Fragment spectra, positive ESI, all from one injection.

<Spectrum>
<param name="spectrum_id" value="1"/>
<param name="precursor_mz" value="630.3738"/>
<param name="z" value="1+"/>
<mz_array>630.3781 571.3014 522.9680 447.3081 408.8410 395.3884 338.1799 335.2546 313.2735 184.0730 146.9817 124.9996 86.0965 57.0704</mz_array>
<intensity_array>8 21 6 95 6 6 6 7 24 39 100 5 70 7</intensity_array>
<ann>"C30H58NNaO9P+ precursor" "C27H49NaO9P+ (C3H9N lost)" "" "C25H44NaO5+ (C5H14NO4P lost)" "" "C26H51O2+" "" "C19H36NaO3+" "C19H37O3+" "" "C2H5NaO4P+" "" "C5H12N+" "C4H9+"</ann>
</Spectrum>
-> A weak lead: PC 22:1;O, C30H58NO9P, [M+Na]+. Estimated probability 0.64. tR 6.7 min.

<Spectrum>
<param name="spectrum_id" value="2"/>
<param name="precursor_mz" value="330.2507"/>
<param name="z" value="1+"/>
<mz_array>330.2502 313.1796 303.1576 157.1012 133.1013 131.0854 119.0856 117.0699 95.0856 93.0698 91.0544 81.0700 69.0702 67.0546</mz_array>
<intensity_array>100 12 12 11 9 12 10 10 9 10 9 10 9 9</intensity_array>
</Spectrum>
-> Tentative composition C22H33O2+. What was isolated is the M+1 isotope of that ion. Estimated probability 0.82. tR 6.8 min.

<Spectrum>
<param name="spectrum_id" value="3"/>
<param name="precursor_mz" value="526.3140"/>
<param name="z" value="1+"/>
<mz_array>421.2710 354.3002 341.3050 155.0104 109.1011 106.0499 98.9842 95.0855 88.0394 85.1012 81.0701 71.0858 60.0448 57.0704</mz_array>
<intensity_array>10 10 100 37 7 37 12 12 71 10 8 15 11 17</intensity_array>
<ann>"C21H42O6P+ (C3H7NO3 lost)" "C21H40NO3+ (C3H9O6P lost)" "C21H41O3+ (C3H8NO6P lost)" "C3H8O5P+" "C8H13+" "C3H8NO3+" "H4O4P+" "C7H11+" "C3H6NO2+" "C6H13+" "C6H9+" "C5H11+" "C2H6NO+" "C4H9+"</ann>
</Spectrum>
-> A weak lead: LPS 18:0, C24H48NO9P, [M+H]+. Estimated probability 0.70. tR 6.8 min.

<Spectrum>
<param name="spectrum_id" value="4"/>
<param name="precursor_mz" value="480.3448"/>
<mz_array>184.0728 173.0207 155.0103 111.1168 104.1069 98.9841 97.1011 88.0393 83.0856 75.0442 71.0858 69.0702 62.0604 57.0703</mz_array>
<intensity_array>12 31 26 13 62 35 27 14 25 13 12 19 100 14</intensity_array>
<ann>"C5H15NO4P+" "C3H10O6P+" "C3H8O5P+" "C8H15+" "C5H14NO+" "H4O4P+" "C7H13+" "C3H6NO2+" "C6H11+" "C3H7O2+" "C5H11+" "C5H9+" "C2H8NO+" "C4H9+"</ann>
</Spectrum>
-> Probably LPE O-19:1, C24H50NO6P, as [M+H]+. Estimated probability 0.77. tR 6.8 min.

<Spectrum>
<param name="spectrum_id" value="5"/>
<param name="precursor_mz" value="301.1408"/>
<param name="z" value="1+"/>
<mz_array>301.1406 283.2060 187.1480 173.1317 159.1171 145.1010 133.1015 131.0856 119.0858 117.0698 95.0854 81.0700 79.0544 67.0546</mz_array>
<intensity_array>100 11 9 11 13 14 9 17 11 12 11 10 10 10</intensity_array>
<ann>"C16H22NaO4+ precursor" "" "C14H19+ (C2H3NaO4 lost)" "C13H17+ (C3H5NaO4 lost)" "C12H15+ (C4H7NaO4 lost)" "C11H13+ (C5H9NaO4 lost)" "C10H13+ (C6H9NaO4 lost)" "C10H11+ (C6H11NaO4 lost)" "C9H11+ (C7H11NaO4 lost)" "C9H9+ (C7H13NaO4 lost)" "C7H11+" "C6H9+" "C6H7+" "C5H7+"</ann>
</Spectrum>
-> Ion C16H22NaO4+, likely [M+Na]+ of C16H22O4; structure open. Estimated probability 0.86. tR 6.8 min.

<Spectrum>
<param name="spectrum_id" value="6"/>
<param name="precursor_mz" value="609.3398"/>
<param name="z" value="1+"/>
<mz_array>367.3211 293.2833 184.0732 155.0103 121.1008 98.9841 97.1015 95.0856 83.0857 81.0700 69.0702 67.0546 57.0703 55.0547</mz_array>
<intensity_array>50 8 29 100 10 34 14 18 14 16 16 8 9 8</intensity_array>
<ann>"C23H43O3+" "C20H37O+" "C9H12O4+•" "C3H8O5P+" "C9H13+" "H4O4P+" "C7H13+" "C7H11+" "C6H11+" "C6H9+" "C5H9+" "C5H7+" "C4H9+" "C4H7+"</ann>
</Spectrum>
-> A weak lead: LPI 20:1, C29H55O12P, [M+H-H2O]+. Estimated probability 0.70. tR 6.8 min.

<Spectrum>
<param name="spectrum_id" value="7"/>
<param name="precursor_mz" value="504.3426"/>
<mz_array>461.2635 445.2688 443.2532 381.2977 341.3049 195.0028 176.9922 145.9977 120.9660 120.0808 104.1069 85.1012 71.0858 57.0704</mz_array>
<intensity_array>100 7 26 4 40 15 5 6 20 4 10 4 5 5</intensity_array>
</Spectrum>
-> Composition C24H52NNaO6P+; not identified further. This ion alone may not settle the call. Some main peaks are unassigned, so the spectrum may be mixed. tR 6.8 min.

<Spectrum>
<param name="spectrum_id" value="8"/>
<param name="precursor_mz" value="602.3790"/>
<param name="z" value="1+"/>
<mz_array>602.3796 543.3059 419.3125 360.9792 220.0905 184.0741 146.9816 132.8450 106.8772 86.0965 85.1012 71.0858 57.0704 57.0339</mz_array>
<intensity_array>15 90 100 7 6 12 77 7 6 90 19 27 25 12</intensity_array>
<ann>"C29H58NNaO8P+ precursor" "C26H49NaO8P+ (C3H9N lost)" "C24H44NaO4+ (C5H14NO4P lost)" "" "" "" "C2H5NaO4P+" "" "" "C5H12N+" "C6H13+" "C5H11+" "C4H9+" "C3H5O+"</ann>
</Spectrum>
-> Ion C29H58NNaO8P+, likely [M+Na]+ of C29H58NO8P; structure open. Estimated probability 0.90. tR 6.9 min.

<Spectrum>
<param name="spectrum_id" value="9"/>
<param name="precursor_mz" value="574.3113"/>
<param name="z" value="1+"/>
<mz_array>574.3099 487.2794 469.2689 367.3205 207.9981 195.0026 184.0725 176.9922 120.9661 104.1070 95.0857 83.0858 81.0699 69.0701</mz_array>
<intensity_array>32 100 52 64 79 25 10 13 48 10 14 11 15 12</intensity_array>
<ann>"C26H50NNaO9P+ precursor" "C23H45NaO7P+ (C3H5NO2 lost)" "C23H43NaO6P+ (C3H7NO3 lost)" "C23H43O3+" "C3H8NNaO6P+" "C3H9NaO6P+" "" "C3H7NaO5P+" "" "C5H14NO+" "C7H11+" "C6H11+" "C6H9+" "C5H9+"</ann>
</Spectrum>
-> Ion C26H50NNaO9P+, likely [M+Na]+ of C26H50NO9P; structure open. Estimated probability 1.00. tR 6.9 min.

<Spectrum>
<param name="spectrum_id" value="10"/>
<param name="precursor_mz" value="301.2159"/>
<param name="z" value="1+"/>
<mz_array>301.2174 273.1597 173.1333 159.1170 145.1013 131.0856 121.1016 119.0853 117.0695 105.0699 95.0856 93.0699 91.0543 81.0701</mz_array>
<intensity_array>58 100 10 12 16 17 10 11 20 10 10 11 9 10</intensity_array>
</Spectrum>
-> Tentative composition C20H29O2+. tR 6.9 min.

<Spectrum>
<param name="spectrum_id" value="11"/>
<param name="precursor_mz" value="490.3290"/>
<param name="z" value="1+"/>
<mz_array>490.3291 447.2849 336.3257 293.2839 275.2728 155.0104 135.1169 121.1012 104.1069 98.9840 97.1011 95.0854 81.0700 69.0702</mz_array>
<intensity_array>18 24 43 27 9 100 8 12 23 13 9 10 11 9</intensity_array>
<ann>"C25H49NO6P+ precursor" "" "C22H42NO+ (C3H7O5P lost)" "C20H37O+ (C5H12NO5P lost)" "C20H35+" "C3H8O5P+" "C10H15+" "C9H13+" "C5H14NO+" "H4O4P+" "C7H13+" "C7H11+" "C6H9+" "C5H9+"</ann>
</Spectrum>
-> Tentative composition C25H49NO6P+. Estimated probability 0.71. tR 6.9 min.
Structure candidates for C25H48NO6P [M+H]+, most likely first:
CCCCCCCCC=CCCCCCCCCC#COCC(O)COP(=O)(O)OCCN, p=0.13
something else, p=0.87

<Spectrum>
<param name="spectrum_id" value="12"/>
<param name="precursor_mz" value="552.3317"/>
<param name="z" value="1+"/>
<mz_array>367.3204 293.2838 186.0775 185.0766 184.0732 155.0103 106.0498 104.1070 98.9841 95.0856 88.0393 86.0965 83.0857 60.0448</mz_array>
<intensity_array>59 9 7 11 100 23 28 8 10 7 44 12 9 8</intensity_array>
<ann>"C23H43O3+ (C3H8NO6P lost)" "C20H37O+" "" "" "C5H15NO4P+" "C3H8O5P+" "C3H8NO3+" "C5H14NO+" "H4O4P+" "C7H11+" "C3H6NO2+" "C5H12N+" "C6H11+" "C2H6NO+"</ann>
</Spectrum>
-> A weak lead: LPS 20:1, C26H50NO9P, [M+H]+. Estimated probability 0.59. tR 7.0 min.

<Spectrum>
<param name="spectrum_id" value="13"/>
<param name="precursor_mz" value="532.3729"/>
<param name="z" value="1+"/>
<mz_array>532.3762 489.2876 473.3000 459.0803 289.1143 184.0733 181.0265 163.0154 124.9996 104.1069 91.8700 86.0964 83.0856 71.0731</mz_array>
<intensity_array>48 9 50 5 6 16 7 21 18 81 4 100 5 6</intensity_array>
<ann>"C26H56NNaO6P+ precursor" "" "C23H47NaO6P+ (C3H9N lost)" "" "" "" "" "" "" "C5H14NO+" "" "C5H12N+" "C6H11+" ""</ann>
</Spectrum>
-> Probably LPC O-18:0, C26H56NO6P, as [M+Na]+. A better scan would help confirm this. Estimated probability 0.73. tR 7.0 min.

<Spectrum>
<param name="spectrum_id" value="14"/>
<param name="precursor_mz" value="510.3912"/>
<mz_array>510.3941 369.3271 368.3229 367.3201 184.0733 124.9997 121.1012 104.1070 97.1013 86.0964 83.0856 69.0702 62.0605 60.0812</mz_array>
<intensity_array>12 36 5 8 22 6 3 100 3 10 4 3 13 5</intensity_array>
<ann>"C26H57NO6P+ precursor" "" "" "C23H43O3+ (C3H14NO3P lost)" "C5H15NO4P+" "C2H6O4P+" "" "C5H14NO+" "" "C5H12N+" "C6H11+" "" "C2H8NO+" "C3H10N+"</ann>
</Spectrum>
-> Ion C26H57NO6P+, likely [M+H]+ of C26H56NO6P; structure open. Estimated probability 0.85. tR 7.1 min.

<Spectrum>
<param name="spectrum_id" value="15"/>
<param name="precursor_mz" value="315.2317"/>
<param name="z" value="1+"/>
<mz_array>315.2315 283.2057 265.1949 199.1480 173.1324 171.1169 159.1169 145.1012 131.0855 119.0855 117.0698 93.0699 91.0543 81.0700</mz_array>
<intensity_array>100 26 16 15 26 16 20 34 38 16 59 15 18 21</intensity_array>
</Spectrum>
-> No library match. No formula scored well. Neutral losses: CH4O to 283.2057. By mass alone: 173.1324 C13H17+, 171.1169 C13H15+, 159.1169 C12H15+, 145.1012 C11H13+, 131.0855 C10H11+, 119.0855 C9H11+, 117.0698 C9H9+, 93.0699 C7H9+, 91.0543 C7H7+, 81.0700 C6H9+. Often a marker: 91.0543 (benzyl or tropylium); isomers are possible. tR 7.1 min.

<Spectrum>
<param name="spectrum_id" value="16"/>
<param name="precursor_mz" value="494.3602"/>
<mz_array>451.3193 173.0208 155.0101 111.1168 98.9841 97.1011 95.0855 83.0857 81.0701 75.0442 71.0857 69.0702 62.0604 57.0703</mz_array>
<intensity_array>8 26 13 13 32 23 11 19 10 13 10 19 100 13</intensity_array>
<ann>"C23H48O6P+ (C2H5N lost)" "C3H10O6P+" "C3H8O5P+" "C8H15+" "H4O4P+" "C7H13+" "C7H11+" "C6H11+" "C6H9+" "C3H7O2+" "C5H11+" "C5H9+" "C2H8NO+" "C4H9+"</ann>
</Spectrum>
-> A weak lead: LPE O-20:1, C25H52NO6P, [M+H]+. Estimated probability 0.70. tR 7.1 min.

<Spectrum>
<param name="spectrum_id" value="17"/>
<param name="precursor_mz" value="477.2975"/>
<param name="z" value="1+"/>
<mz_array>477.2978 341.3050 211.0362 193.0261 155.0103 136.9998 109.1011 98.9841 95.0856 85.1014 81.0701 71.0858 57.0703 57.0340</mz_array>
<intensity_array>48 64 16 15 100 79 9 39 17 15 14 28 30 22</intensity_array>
<ann>"C24H46O7P+ precursor" "C21H41O3+ (C3H5O4P lost)" "C6H12O6P+" "C6H10O5P+" "C3H8O5P+" "C3H6O4P+" "C8H13+" "H4O4P+" "C7H11+" "C6H13+" "C6H9+" "C5H11+" "C4H9+" "C3H5O+"</ann>
</Spectrum>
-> Tentative composition C24H46O7P+. This ion alone may not settle the call. Estimated probability 0.73. tR 7.1 min.

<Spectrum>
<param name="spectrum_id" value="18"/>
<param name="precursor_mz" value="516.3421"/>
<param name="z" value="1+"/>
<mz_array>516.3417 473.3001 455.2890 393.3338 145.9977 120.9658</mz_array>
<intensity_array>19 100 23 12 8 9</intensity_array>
<ann>"C25H52NNaO6P+ precursor" "C23H47NaO6P+ (C2H5N lost)" "C23H45NaO5P+ (C2H7NO lost)" "C23H46NaO3+ (C2H6NO3P lost)" "C2H6NNaO3P+" ""</ann>
</Spectrum>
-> Probably LPE O-20:1, C25H52NO6P, as [M+Na]+. Estimated probability 0.71. tR 7.2 min.

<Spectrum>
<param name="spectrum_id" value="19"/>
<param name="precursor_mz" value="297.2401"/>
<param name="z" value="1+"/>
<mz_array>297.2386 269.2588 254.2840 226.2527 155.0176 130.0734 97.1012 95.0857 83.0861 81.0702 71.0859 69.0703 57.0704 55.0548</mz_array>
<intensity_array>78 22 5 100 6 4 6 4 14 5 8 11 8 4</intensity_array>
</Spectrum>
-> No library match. No formula scored well. By mass alone: 97.1012 C7H13+, 83.0861 C6H11+, 81.0702 C6H9+, 71.0859 C5H11+, 69.0703 C5H9+, 57.0704 C4H9+. tR 7.2 min.

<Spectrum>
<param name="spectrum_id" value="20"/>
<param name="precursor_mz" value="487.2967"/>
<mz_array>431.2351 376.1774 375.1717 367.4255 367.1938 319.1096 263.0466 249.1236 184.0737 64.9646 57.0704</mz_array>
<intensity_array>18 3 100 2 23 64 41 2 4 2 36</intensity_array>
<ann>"C25H36O4P+ (C4H8 lost)" "" "C21H28O4P+ (C8H16 lost)" "" "" "C17H20O4P+ (C12H24 lost)" "C13H12O4P+" "" "" "" "C4H9+"</ann>
</Spectrum>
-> [M+H]+ of C29H43O4P; best candidate, uncertain: CC(C)(C)c1cc2c(c(C(C)(C)C)c1)OP(=O)(O)Oc1c(cc(C(C)(C)C)cc1C(C)(C)C)C2. Class: Organic phosphoric acids and derivatives. Estimated probability 0.52. tR 7.3 min.
Structure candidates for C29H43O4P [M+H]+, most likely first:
CC(C)(C)c1cc2c(c(C(C)(C)C)c1)OP(=O)(O)Oc1c(cc(C(C)(C)C)cc1C(C)(C)C)C2, p=0.52
CC(C)(C)c1ccc2c(C(C)(C)C)c1Cc1c(C(C)(C)C)ccc(c1C(C)(C)C)OP(=O)(O)O2, p=0.04
COP1(=O)Oc2c(cc(C(C)(C)C)cc2C(C)(C)C)-c2cc(C(C)(C)C)cc(C(C)(C)C)c2O1, p=0.04
CC(C)(C)c1cc2c(c(C(C)(C)C)c1)Cc1c(cc(C(C)(C)C)cc1C(C)(C)C)OP(=O)(O)O2, p=0.04
something else, p=0.36

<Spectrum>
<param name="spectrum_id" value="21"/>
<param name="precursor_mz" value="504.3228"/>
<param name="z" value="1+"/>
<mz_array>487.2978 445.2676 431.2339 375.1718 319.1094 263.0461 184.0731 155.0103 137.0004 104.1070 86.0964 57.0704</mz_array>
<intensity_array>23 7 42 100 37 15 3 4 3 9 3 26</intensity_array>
<ann>"C29H44O4P+ (NH3 lost)" "" "C25H36O4P+ (C4H11N lost)" "C21H28O4P+ (C8H19N lost)" "C17H20O4P+ (C12H27N lost)" "C13H12O4P+" "" "" "" "" "" "C4H9+"</ann>
</Spectrum>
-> [M+NH4]+ of C29H43O4P; best candidate, uncertain: CC(C)(C)c1cc2c(c(C(C)(C)C)c1)OP(=O)(O)Oc1c(cc(C(C)(C)C)cc1C(C)(C)C)C2. Estimated probability 0.62. tR 7.3 min.
Structure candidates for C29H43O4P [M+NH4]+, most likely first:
CC(C)(C)c1cc2c(c(C(C)(C)C)c1)OP(=O)(O)Oc1c(cc(C(C)(C)C)cc1C(C)(C)C)C2, p=0.62
something else, p=0.38

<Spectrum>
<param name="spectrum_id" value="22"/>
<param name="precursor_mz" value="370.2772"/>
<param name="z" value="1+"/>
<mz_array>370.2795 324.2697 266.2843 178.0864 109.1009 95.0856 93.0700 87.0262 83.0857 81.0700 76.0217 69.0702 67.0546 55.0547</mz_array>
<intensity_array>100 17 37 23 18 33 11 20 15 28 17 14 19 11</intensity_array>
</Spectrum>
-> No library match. Ranked ion formulas (unconfirmed): C21H40NO2S+ 0.52. The first would be C21H39NO2S as [M+H]+. Under C21H40NO2S+: peaks explained: 266.2843 C18H36N+, 109.1009 C8H13+, 95.0856 C7H11+, 93.0700 C7H9+, 87.0262 C4H7S+, 83.0857 C6H11+, 81.0700 C6H9+, 76.0217 C2H6NS+, 69.0702 C5H9+, 67.0546 C5H7+, 55.0547 C4H7+. tR 7.3 min.

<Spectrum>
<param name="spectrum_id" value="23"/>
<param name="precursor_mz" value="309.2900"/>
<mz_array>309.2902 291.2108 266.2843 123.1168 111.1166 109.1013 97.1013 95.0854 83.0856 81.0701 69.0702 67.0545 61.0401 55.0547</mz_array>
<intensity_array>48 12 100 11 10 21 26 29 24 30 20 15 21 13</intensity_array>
<ann>"C19H37N2O+ precursor" "" "C18H36N+ (HNCO lost)" "C9H15+ (C10H22N2O lost)" "C8H15+ (C11H22N2O lost)" "C8H13+" "C7H13+" "C7H11+" "C6H11+" "C6H9+" "C5H9+" "C5H7+" "" "C4H7+"</ann>
</Spectrum>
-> Tentatively [(9Z,12Z)-octadeca-9,12-dienyl]urea, CCCCCC=CCC=CCCCCCCCCNC(N)=O or a related isomer (C19H36N2O, [M+H]+). Estimated probability 0.51. tR 7.4 min.
Structure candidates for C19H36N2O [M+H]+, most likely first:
[(9Z,12Z)-octadeca-9,12-dienyl]urea, CCCCCC=CCC=CCCCCCCCCNC(N)=O, p=0.47
something else, p=0.53

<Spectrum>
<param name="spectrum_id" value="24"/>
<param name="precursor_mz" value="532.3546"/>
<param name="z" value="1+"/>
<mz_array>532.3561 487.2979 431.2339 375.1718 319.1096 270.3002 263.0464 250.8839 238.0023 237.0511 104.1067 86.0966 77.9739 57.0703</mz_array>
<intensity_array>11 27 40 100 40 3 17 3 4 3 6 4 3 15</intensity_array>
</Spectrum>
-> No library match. No formula scored well. Neutral losses: C2H7N to 487.2979. By mass alone: 104.1067 C5H14NO+, 57.0703 C4H9+. tR 7.4 min.

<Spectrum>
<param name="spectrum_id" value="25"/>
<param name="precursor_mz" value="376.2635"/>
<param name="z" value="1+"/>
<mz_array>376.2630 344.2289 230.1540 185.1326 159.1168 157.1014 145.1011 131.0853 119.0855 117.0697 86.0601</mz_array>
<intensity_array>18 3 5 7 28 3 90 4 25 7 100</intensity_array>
<ann>"C26H34NO+ precursor" "" "C15H20NO+ (C11H14 lost)" "C14H17+ (C12H17NO lost)" "C12H15+" "" "C11H13+" "" "C9H11+" "C9H9+" "C4H8NO+"</ann>
</Spectrum>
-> Tentative composition C26H34NO+. Estimated probability 0.58. tR 7.4 min.

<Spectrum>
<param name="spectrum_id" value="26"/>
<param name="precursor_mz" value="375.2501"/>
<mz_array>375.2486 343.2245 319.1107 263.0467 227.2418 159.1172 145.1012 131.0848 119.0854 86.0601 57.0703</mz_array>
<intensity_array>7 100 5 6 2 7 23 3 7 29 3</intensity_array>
<ann>"C21H36NaO4+ precursor" "C20H32NaO3+ (CH4O lost)" "" "" "" "C12H15+" "C11H13+" "" "C9H11+" "" ""</ann>
</Spectrum>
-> Ion C21H36NaO4+, likely [M+Na]+ of C21H36O4; structure open. A better scan would help confirm this. Estimated probability 0.71. tR 7.4 min.

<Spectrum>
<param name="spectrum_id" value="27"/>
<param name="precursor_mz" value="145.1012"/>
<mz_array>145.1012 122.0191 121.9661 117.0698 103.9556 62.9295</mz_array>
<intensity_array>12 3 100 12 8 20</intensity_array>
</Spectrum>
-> Composition C11H13+; not identified further. A better scan would help confirm this. Some main peaks are unassigned, so the spectrum may be mixed. tR 7.4 min.

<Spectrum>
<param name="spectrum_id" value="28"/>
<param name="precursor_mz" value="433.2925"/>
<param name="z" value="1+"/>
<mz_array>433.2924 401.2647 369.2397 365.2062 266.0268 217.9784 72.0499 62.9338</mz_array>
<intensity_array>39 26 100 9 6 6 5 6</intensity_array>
<ann>"C24H42NaO5+ precursor" "C23H38NaO4+ (CH4O lost)" "" "" "" "" "" ""</ann>
</Spectrum>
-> Tentative composition C24H42NaO5+. This ion alone may not settle the call. Estimated probability 0.60. tR 7.4 min.

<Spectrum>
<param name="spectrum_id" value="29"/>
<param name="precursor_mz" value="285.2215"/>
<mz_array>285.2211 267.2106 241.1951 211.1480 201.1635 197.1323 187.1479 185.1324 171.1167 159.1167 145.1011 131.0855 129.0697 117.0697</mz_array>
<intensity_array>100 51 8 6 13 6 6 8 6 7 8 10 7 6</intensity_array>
<ann>"C20H29O+ precursor" "C20H27+ (H2O lost)" "C18H25+ (C2H4O lost)" "C16H19+ (C4H10O lost)" "C15H21+ (C5H8O lost)" "C15H17+ (C5H12O lost)" "C14H19+ (C6H10O lost)" "C14H17+ (C6H12O lost)" "C13H15+ (C7H14O lost)" "C12H15+ (C8H14O lost)" "C11H13+ (C9H16O lost)" "C10H11+ (C10H18O lost)" "C10H9+ (C10H20O lost)" "C9H9+ (C11H20O lost)"</ann>
</Spectrum>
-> A weak lead: FA 20:5, C20H30O2, [M+H-H2O]+. Estimated probability 0.63. tR 7.4 min.

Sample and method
Source given for the study: environmental samples
MS platform: Q Exactive
Run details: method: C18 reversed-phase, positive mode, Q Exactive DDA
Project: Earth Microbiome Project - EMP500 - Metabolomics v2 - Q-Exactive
